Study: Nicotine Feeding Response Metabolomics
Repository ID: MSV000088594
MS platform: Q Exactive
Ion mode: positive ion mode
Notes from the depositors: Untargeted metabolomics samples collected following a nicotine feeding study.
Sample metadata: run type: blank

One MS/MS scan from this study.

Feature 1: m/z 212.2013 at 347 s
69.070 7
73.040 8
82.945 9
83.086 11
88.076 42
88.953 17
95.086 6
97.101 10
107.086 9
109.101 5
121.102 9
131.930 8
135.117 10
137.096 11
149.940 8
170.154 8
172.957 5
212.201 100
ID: Likely formula C13H25NO ([M+H]+, ion C13H26NO+). Estimated probability 0.78.
Peak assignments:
- 69.070: C5H9+
- 83.086: C6H11+
- 88.076: C4H10NO+
- 95.086: C7H11+
- 97.101: C7H13+
- 107.086: C8H11+
- 109.101: C8H13+
- 135.117: C10H15+ (loss of C3H11NO)
- 170.154: C10H20NO+ (loss of C3H6)
- 212.201: C13H26NO+ precursor
